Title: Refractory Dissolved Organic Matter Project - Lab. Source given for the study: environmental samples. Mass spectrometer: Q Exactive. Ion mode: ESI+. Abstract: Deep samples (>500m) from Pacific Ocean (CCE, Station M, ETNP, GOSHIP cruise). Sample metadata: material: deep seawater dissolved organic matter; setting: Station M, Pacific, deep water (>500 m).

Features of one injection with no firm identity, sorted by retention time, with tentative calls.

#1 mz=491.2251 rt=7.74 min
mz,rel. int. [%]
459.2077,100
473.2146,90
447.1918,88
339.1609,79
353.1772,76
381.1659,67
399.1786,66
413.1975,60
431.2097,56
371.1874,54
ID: Tentative composition C26H35O9+. This scan alone may not settle the call.

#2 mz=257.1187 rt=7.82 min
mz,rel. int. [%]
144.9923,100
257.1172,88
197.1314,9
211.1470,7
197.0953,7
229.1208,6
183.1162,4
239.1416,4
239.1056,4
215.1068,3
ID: Probably not a sample metabolite as such: calcium adduct ion, CaC13H22ONa+.

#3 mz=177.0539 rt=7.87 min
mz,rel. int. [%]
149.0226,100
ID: [M+H-H2O]+ of C10H10O4; best candidate, uncertain: Monoethyl phthalate, CCOC(=O)c1ccccc1C(=O)O.
Candidates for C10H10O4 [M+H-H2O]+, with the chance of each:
0.57 Monoethyl phthalate, CCOC(=O)c1ccccc1C(=O)O
0.43 other

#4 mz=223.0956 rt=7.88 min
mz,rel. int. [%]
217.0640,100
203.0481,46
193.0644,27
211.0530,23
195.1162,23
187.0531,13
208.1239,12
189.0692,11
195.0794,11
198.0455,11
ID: Tentative composition C12H15O4+. This scan alone may not settle the call.

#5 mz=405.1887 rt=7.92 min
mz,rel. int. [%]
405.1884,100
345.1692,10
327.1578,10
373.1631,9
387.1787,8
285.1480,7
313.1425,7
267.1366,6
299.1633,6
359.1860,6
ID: Ion C22H29O7+, likely [M+H]+ of C22H28O7; structure open.

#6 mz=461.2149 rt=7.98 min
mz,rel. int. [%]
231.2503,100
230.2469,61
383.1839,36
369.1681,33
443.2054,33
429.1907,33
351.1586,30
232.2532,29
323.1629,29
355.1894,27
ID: No confident match or formula.

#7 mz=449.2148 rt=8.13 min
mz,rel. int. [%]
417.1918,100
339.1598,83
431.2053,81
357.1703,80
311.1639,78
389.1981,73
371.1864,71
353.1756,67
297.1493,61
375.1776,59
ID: Tentative composition C24H33O8+. This scan alone may not settle the call.

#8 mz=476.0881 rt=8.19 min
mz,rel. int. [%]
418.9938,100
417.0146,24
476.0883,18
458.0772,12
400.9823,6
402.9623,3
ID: Precursor loses H2O to 458.0772, C3H9N to 417.0146.

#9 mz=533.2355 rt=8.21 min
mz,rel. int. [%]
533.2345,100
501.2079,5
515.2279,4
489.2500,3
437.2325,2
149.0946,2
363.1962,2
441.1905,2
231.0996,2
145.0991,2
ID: Ion C26H38NaO10+, likely [M+Na]+ of C26H38O10; structure open. This scan alone may not settle the call.

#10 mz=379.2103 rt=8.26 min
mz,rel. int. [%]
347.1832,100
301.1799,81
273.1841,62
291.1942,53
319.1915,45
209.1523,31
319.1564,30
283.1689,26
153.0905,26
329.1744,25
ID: Ion C21H31O6+, likely [M+H]+ of C21H30O6; structure open.

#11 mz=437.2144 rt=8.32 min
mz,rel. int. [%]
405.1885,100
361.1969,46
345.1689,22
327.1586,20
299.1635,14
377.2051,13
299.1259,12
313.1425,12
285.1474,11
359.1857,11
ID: Probably not a sample metabolite as such: calcium adduct ion, CaC18H36N3O5Na+.

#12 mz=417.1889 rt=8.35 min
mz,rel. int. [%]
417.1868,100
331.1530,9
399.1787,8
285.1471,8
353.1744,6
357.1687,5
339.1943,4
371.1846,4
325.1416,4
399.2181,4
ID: Formula candidates: C23H29O7+ 0.83. Top candidate: [M+H]+ of C23H28O7. Precursor loses C5H8O4 to 285.1471.

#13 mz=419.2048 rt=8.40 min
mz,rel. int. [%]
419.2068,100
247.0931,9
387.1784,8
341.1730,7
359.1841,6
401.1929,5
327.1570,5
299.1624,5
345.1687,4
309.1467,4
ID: Composition C23H31O7+; not identified further.
Candidates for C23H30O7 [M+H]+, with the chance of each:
0.15 Picrasin B acetate, COC1=C(C)C2CC(=O)OC3CC4C(C)CC(OC(C)=O)C(=O)C4(C)C(C1=O)C32C
0.85 other

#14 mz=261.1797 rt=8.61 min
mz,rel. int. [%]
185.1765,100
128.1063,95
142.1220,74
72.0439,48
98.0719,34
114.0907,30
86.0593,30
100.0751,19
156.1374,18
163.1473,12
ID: Ion C12H25N2O4+, likely [M+H]+ of C12H24N2O4; structure open.

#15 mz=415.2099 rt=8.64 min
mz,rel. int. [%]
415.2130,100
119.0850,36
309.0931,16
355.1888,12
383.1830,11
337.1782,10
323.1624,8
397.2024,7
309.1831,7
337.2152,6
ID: Precursor loses CH4O to 383.1830, C2H4O2 to 355.1888. By mass alone: 119.0850 C9H11+.

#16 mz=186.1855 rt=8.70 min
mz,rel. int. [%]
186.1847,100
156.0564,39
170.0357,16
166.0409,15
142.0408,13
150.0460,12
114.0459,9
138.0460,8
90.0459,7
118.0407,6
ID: Unknown.

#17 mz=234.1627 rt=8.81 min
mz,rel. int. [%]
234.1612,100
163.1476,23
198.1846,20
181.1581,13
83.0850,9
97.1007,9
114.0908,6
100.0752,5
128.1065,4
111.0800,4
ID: Tentative composition C12H25ClNO+.

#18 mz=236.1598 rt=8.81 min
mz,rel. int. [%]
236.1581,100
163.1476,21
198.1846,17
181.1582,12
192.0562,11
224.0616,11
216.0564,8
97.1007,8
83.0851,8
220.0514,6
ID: By mass alone: 163.1476 C12H19+, 97.1007 C7H13+, 83.0851 C6H11+.

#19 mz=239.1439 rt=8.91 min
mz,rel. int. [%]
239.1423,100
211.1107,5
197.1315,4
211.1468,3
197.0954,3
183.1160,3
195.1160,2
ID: Tentative composition C17H19O+.

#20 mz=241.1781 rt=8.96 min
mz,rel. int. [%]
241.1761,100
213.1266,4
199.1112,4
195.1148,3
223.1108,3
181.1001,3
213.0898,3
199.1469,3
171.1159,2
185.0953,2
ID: No annotation.

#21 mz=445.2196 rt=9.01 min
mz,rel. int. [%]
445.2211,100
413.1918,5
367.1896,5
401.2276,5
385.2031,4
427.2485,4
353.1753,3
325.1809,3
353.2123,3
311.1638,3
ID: Tentative composition C25H33O7+. This scan alone may not settle the call.

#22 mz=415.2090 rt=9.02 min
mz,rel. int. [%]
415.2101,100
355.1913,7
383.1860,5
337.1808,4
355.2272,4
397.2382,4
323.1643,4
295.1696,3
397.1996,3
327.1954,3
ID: No annotation.

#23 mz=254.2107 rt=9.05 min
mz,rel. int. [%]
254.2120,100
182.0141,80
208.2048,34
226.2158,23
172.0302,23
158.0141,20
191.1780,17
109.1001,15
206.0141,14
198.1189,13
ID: Composition C15H28NO2+; not identified further. This scan alone may not settle the call.

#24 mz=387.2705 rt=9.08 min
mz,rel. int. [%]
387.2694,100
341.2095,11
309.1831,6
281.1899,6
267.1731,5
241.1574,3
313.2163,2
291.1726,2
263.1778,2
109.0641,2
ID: Tentative composition C19H40NaO6+. Another ion of the same compound would help confirm this.

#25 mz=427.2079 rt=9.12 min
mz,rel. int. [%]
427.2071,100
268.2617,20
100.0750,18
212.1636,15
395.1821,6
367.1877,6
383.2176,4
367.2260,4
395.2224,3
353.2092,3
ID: Precursor loses CO2 to 383.2176. By mass alone: 100.0750 C5H10NO+.

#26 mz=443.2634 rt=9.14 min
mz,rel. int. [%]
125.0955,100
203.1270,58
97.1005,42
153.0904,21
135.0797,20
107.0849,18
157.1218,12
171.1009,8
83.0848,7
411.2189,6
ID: Ion C23H39O8+, likely [M+H]+ of C23H38O8; structure open.

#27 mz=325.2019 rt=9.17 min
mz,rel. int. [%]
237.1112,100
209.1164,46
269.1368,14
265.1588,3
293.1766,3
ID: Tentative composition C18H29O5+. This scan alone may not settle the call.

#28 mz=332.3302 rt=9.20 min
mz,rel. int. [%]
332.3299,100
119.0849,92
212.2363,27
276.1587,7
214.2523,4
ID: [M]+ of C23H42N; probably dodecyl-[(4-ethylphenyl)methyl]-dimethylazanium, CCCCCCCCCCCC[N+](C)(C)Cc1ccc(CC)cc1 or a near isomer. Likely class: Benzene and substituted derivatives.
Candidates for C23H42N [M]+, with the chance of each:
0.72 dodecyl-[(4-ethylphenyl)methyl]-dimethylazanium, CCCCCCCCCCCC[N+](C)(C)Cc1ccc(CC)cc1
0.28 other

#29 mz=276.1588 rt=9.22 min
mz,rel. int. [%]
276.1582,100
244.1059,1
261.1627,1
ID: Tentative composition C16H22NO3+. This scan alone may not settle the call.

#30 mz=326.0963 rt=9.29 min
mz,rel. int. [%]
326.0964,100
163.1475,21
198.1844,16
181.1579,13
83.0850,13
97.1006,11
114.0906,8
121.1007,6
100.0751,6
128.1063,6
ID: By mass alone: 114.0906 C6H12NO+, 97.1006 C7H13+, 83.0850 C6H11+.
